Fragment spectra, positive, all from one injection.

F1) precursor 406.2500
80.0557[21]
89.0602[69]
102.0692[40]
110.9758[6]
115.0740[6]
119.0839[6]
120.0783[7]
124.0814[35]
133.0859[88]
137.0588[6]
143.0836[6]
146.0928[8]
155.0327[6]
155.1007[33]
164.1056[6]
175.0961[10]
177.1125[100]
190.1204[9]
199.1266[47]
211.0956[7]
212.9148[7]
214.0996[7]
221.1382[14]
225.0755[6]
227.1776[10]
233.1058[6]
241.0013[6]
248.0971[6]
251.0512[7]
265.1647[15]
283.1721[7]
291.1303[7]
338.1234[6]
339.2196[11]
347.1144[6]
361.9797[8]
By mass alone: 146.0928 C5H12N3O2+, 133.0859 C6H13O3+, 89.0602 C4H9O2+. tR 3.9 min.

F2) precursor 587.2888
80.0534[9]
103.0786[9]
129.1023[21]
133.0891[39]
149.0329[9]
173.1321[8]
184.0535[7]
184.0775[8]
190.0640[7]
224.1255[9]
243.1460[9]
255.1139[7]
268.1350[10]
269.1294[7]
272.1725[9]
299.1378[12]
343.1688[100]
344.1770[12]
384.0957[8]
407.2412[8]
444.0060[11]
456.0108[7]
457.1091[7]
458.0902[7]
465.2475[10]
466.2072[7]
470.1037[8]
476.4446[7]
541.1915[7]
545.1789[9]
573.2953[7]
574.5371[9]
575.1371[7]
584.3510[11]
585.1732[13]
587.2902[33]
Ion formula probably C33H39N4O6+. This scan alone may not settle the call. tR 4.4 min.
Peak assignments: 129.1023 = C6H13N2O+ | 133.0891 = C9H11N+• | 173.1321 = C13H17+ | 243.1460 = C10H19N4O3+ | 255.1139 = C15H15N2O2+ | 269.1294 = C16H17N2O2+ | 299.1378 = C14H21NO6+• | 344.1770 = C22H22N3O+ | 587.2902 = C33H39N4O6+ precursor

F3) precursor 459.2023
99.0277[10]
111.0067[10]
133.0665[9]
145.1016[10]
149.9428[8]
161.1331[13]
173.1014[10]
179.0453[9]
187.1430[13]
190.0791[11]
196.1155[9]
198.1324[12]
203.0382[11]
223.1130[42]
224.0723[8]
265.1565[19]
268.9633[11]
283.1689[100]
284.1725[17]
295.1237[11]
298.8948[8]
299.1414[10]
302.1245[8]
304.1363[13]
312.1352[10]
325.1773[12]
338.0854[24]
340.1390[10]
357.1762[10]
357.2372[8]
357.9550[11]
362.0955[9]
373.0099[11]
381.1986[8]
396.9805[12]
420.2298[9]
Ion formula probably C25H31O8+. tR 4.8 min.

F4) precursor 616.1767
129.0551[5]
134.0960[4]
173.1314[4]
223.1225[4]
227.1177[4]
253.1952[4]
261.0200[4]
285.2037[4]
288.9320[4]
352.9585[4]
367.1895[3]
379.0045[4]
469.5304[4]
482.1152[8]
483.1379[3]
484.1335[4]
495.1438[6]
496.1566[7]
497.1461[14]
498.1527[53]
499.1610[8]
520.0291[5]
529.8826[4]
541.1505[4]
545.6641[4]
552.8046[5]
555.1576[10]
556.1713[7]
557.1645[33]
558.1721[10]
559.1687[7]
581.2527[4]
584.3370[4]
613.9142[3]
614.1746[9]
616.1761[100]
By mass alone: 134.0960 C9H12N+, 129.0551 C6H9O3+. tR 6.6 min.

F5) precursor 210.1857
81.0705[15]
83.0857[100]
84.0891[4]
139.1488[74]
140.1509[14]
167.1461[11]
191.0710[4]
Ion formula probably C13H24NO+. tR 4.5 min.
Peak assignments: 81.0705 = C6H9+ | 83.0857 = C6H11+ | 139.1488 = C10H19+

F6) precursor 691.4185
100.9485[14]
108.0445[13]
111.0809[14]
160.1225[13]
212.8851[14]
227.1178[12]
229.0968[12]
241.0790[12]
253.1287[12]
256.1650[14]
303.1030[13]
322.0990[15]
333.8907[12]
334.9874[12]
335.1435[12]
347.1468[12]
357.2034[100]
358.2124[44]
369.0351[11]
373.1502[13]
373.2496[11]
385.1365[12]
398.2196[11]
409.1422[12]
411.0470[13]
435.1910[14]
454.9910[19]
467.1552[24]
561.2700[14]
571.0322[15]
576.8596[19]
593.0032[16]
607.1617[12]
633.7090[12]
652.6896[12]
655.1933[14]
Ion formula probably C40H60NaO8+. Some main peaks are unassigned, so the spectrum may be mixed. tR 4.8 min.

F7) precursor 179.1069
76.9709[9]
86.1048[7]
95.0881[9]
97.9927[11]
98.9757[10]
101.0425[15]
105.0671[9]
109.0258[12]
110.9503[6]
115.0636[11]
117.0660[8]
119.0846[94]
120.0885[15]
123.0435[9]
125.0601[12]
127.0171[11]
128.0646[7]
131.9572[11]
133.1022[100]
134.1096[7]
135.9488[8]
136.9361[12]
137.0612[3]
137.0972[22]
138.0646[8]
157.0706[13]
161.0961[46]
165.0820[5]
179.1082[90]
Likely formula C11H14O2 ([M+H]+, ion C11H15O2+). tR 4.7 min.

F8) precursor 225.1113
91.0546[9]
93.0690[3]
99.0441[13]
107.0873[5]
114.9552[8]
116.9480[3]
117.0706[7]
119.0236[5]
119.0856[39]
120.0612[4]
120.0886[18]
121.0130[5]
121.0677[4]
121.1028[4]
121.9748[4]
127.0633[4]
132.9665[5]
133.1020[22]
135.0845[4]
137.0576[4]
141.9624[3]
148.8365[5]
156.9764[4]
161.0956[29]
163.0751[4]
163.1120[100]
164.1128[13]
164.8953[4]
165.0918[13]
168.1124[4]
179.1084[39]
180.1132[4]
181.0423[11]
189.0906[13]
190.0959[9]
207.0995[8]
Ion formula probably C12H17O4+. This ion alone may not settle the call. tR 4.7 min.
Peak assignments: 91.0546 = C7H7+ | 99.0441 = C5H7O2+ | 117.0706 = C9H9+ | 119.0856 = C9H11+ | 133.1020 = C10H13+ | 161.0956 = C11H13O+ | 163.1120 = C11H15O+ | 165.0918 = C10H13O2+ | 189.0906 = C12H13O2+

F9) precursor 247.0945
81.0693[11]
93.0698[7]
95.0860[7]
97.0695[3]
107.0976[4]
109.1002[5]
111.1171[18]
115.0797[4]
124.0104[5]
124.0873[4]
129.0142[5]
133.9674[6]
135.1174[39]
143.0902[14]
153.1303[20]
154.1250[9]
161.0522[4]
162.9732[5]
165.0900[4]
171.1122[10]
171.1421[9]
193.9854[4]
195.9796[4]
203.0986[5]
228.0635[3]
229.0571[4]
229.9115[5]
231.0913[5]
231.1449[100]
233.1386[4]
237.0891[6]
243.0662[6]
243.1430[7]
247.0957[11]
The ion is C12H16NaO4+. This ion alone may not settle the call. Some main peaks are unassigned, so the spectrum may be mixed. tR 4.7 min.

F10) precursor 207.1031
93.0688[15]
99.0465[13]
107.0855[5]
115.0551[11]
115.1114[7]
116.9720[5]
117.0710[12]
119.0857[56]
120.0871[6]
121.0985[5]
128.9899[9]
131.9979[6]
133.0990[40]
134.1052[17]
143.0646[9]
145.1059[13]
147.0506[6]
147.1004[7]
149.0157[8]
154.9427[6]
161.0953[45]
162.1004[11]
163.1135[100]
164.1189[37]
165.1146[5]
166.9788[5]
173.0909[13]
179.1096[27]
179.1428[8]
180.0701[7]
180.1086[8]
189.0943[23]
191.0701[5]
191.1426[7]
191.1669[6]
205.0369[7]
Losses from the precursor: CO2 to 163.1135. By mass alone: 119.0857 C9H11+, 115.0551 C9H7+. tR 4.7 min.

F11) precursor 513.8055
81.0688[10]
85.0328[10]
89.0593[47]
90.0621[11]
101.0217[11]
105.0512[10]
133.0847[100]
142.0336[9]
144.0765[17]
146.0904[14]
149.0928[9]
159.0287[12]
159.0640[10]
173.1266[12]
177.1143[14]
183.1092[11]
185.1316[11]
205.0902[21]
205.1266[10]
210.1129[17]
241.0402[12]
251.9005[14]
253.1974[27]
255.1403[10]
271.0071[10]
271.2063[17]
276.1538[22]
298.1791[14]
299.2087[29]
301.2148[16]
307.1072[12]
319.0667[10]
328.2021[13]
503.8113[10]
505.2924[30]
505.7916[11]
By mass alone: 149.0928 C5H13N2O3+, 144.0765 C5H10N3O2+, 89.0593 C4H9O2+. tR 4.2 min.

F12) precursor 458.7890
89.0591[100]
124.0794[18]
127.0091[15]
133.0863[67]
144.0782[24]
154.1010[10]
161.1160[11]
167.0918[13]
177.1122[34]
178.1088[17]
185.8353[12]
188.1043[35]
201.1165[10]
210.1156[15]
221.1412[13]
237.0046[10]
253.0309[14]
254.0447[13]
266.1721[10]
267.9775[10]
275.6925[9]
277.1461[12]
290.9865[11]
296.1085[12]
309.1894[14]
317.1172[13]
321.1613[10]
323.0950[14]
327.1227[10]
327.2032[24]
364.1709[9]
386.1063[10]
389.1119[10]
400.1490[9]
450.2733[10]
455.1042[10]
By mass alone: 167.0918 C6H15O5+, 133.0863 C6H13O3+. tR 4.1 min.

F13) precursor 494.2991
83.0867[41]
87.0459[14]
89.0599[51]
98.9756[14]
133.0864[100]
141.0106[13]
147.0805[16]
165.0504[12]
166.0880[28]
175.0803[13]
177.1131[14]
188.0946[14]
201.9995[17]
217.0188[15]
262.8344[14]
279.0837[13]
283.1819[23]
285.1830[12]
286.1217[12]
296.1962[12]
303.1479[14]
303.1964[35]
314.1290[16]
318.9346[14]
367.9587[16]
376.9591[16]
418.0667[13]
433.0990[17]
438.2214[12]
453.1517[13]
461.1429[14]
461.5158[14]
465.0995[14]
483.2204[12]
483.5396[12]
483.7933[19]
By mass alone: 133.0864 C6H13O3+, 89.0599 C4H9O2+. tR 4.2 min.

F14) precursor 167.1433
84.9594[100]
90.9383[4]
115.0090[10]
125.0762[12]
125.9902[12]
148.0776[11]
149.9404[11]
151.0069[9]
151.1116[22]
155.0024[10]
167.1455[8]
Ion formula probably C11H19O+. Some main peaks are unassigned, so the spectrum may be mixed. tR 4.5 min.

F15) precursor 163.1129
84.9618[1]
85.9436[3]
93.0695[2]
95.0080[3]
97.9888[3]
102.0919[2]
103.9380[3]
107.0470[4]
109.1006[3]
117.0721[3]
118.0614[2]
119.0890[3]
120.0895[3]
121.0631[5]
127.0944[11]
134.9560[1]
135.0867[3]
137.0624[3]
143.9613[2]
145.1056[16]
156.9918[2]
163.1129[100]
Losses from the precursor: C2H6O to 117.0721. By mass alone: 93.0695 C7H9+. tR 4.7 min.

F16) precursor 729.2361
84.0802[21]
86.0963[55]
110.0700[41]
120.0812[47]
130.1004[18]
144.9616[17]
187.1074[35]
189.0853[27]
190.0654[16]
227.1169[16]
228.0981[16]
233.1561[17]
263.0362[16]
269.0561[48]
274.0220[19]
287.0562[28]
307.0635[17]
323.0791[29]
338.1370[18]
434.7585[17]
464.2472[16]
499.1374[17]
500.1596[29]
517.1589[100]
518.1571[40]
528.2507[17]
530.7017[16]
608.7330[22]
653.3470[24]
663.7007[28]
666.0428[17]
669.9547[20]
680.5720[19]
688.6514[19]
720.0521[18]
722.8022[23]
By mass alone: 120.0812 C8H10N+, 86.0963 C5H12N+. tR 5.7 min.

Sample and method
Organism or sample type: Homo sapiens
Acquired on: maXis 4G
Preparation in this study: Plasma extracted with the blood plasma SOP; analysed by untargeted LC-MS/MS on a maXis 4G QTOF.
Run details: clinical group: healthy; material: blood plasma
Project: Nobel twin study blood plasma
